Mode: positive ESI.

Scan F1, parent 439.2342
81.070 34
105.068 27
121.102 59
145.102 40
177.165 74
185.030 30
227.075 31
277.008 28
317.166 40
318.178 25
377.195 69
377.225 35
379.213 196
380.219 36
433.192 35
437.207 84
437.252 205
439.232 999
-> Losses from the precursor: C2H4O2 to 379.213. Small ions: 81.070 C6H9+. Retention 234 s.

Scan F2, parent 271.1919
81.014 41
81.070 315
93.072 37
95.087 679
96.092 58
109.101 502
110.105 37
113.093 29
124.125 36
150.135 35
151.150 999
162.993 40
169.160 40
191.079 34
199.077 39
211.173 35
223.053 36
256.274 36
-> Ion formula C15H27O4+; adduct and structure open. A better scan would help confirm this. Retention 235 s.

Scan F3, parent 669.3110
91.055 32 C7H7+
95.086 73 C7H11+
117.070 35 C9H9+
129.071 46
145.103 47
161.133 36 C12H17+
171.117 34 C13H15+
185.134 30
227.180 126 C17H23+
228.184 30
369.204 50 C21H30NaO4+
429.231 32 C18H37O11+
489.249 36
549.267 26
609.289 49
610.293 28 C29H47NaO12+•
667.333 147
669.310 999 precursor
-> Ion formula probably C31H50NaO14+. A better scan would help confirm this. Retention 235 s.

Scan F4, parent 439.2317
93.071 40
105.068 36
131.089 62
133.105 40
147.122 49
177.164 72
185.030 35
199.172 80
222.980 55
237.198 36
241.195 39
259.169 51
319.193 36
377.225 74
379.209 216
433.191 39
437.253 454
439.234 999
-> Losses from the precursor: C2H4O2 to 379.209, C6H12O6 to 259.169. Retention 235 s.

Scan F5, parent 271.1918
81.070 228 C6H9+
90.054 39
93.068 25
95.086 999 C7H11+
96.090 79
107.084 33
109.101 303 C8H13+
136.154 31
145.053 29
151.149 552
152.149 69
153.155 27
156.089 32
169.103 38
195.136 27
198.137 27
-> Likely formula C15H26O4 ([M+H]+, ion C15H27O4+). A better scan would help confirm this. Retention 236 s.

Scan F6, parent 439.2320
79.054 58 C6H7+
93.069 32 C7H9+
95.085 60 C7H11+
105.069 22 C8H9+
107.085 46 C8H11+
135.120 30
161.131 23
199.164 23
259.169 41
277.003 25
319.187 58 C17H28NaO4+
377.235 40
379.211 271 C21H31O6+ (H5NaO2 lost)
380.212 40
433.186 45
437.211 42
437.252 282
439.231 999 precursor
-> Ion formula probably C21H36NaO8+. A better scan would help confirm this. Retention 237 s.

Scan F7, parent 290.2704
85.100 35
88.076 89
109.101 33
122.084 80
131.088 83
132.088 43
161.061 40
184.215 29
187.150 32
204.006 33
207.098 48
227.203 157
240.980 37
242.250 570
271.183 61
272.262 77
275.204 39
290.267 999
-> Ion formula C16H36NO3+; adduct and structure open. A better scan would help confirm this. Retention 237 s.

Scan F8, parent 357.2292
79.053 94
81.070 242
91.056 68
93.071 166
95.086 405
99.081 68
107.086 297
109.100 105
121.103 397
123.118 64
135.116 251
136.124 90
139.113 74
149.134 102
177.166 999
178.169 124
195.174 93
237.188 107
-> Ion formula probably C19H33O6+. A better scan would help confirm this. Retention 238 s.

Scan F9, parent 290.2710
85.103 24
88.075 17
93.074 25
118.089 21
122.080 21 C4H12NO3+
142.085 24
183.115 18
220.992 24
227.197 20
242.249 456 C15H32NO+ (CH4O2 lost)
243.250 41
251.136 24
255.223 19
272.263 55
273.110 20
274.268 25
288.276 18
290.270 999 precursor
-> Ion formula C16H36NO3+; adduct and structure open. A better scan would help confirm this. Retention 238 s.
Candidates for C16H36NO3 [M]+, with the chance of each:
dodecyl-hydroxy-bis(2-hydroxyethyl)azanium, CCCCCCCCCCCC[N+](O)(CCO)CCO (0.30)
something else (0.70)

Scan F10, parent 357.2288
79.055 155 C6H7+
81.070 243 C6H9+
93.070 320 C7H9+
95.087 320
96.090 95
107.085 274 C8H11+
109.100 108 C8H13+
111.117 65 C8H15+
119.085 51 C9H11+
121.101 564 C9H13+
135.117 322 C10H15+
149.061 60
149.134 134
175.151 73
177.166 999
178.169 131
237.185 117 C15H25O2+
297.206 64 C17H29O4+ (C2H4O2 lost)
-> Likely formula C19H32O6 ([M+H]+, ion C19H33O6+). Retention 239 s.

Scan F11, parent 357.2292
79.054 310 C6H7+
79.083 54
81.070 317 C6H9+
82.076 60
91.053 67
93.069 154 C7H9+
95.086 634 C7H11+
107.086 545 C8H11+
109.103 280
121.102 493 C9H13+
122.108 62
135.118 446
149.137 103
177.167 999
178.170 131
195.173 53 C13H23O+
237.189 64
355.243 74
-> Ion formula probably C19H33O6+. A better scan would help confirm this. Retention 240 s.

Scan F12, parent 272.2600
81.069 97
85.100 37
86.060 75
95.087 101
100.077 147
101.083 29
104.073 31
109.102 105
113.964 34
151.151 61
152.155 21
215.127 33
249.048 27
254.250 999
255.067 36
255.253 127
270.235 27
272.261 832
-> Losses from the precursor: H2O to 254.250. Small ions: 86.060 C4H8NO+. Retention 241 s.

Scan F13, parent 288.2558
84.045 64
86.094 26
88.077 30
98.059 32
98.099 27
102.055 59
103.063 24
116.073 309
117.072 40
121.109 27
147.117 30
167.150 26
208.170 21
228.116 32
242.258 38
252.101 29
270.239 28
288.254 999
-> Small ions: 84.045 C4H6NO+. Retention 241 s.

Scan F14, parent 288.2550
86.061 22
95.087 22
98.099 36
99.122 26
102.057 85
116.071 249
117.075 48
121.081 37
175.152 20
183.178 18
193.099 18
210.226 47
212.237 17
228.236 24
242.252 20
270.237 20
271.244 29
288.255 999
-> Ion formula probably C16H34NO3+. A better scan would help confirm this. Retention 242 s.

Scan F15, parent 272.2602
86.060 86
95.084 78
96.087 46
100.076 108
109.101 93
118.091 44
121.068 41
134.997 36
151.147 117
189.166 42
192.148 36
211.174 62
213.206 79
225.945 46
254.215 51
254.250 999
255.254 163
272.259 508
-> Ion formula probably C16H34NO2+. A better scan would help confirm this. Retention 242 s.

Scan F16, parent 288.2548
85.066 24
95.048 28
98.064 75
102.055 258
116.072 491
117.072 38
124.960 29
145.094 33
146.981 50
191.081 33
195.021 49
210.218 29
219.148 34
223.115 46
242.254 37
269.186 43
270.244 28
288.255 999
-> Ion formula probably C16H34NO3+. A better scan would help confirm this. Retention 243 s.

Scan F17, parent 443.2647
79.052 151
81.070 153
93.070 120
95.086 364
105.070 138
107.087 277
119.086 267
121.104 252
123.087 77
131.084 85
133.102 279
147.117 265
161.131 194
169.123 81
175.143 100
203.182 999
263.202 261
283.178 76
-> Ion formula C23H39O8+; adduct and structure open. A better scan would help confirm this. Retention 243 s.

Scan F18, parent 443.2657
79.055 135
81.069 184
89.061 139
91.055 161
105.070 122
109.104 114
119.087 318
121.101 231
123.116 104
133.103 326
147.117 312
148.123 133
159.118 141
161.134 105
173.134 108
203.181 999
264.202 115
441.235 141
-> Ion formula probably C23H39O8+. A better scan would help confirm this. Retention 244 s.

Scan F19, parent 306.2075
79.056 34
98.985 32
105.067 32
107.086 28
109.105 27
146.112 33
158.065 30
172.077 49
173.084 67
187.110 28
188.107 49 C12H14NO+
199.165 55
214.123 103
229.146 440 C15H19NO+•
230.150 42
244.170 999 C16H22NO+ (C2H6O2 lost)
245.173 144
306.207 670 precursor
-> Likely formula C18H27NO3 ([M+H]+, ion C18H28NO3+). Retention 246 s.

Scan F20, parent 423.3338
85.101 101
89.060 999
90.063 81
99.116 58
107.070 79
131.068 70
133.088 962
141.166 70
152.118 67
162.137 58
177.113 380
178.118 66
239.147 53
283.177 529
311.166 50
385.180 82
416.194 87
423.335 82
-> Ion formula probably C22H47O7+. A better scan would help confirm this. Retention 247 s.

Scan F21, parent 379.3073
85.102 272 C6H13+
86.104 44
89.059 967 C4H9O2+
107.071 120 C4H11O3+
122.076 54
123.120 58
133.087 999 C6H13O3+
141.165 103
151.098 100
177.114 136
185.025 94
195.125 296
229.017 51
239.150 831 C10H23O6+
279.097 52
319.179 59
341.220 61
363.250 48
-> Likely formula C20H42O6 ([M+H]+, ion C20H43O6+). A better scan would help confirm this. Retention 248 s.
Candidates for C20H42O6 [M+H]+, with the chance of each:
2-[2-[2-[2-(2-decoxyethoxy)ethoxy]ethoxy]ethoxy]ethanol, CCCCCCCCCCOCCOCCOCCOCCOCCO (0.22)
CC(C)CCCCCCCOCCOCCOCCOCCOCCO (0.06)
CCCCCCC(C)CCOCCOCCOCCOCCOCCO (0.05)
CCCCCCCCC(C)OCCOCCOCCOCCOCCO (0.03)
something else (0.64)

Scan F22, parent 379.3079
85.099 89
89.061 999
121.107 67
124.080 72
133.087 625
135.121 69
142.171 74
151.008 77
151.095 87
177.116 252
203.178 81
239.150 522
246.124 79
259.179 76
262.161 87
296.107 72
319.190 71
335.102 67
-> Ion formula probably C20H43O6+. A better scan would help confirm this. Retention 249 s.

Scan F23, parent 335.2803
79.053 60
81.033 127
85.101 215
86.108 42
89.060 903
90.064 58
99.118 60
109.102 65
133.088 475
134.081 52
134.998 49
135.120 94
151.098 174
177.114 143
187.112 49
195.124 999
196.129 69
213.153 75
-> Ion formula C18H39O5+; adduct and structure open. A better scan would help confirm this. Retention 250 s.

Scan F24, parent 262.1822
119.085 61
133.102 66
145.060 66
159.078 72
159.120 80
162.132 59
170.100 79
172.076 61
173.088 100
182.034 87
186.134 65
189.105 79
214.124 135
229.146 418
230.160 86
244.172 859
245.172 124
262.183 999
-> Losses from the precursor: H2O to 244.172. Small ions: 133.102 C10H13+. Retention 250 s.

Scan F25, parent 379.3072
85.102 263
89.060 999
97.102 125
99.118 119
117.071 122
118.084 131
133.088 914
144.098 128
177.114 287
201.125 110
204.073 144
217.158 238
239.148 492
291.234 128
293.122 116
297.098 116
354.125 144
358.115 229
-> Ion formula probably C20H43O6+. Retention 250 s.

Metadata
Organism or sample type: Homo sapiens
Instrument: maXis
Sample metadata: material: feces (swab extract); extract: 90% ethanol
Dataset: AMG 500 09202016
Keywords: Fecal, American Gut, Vegetarian, Carnivore
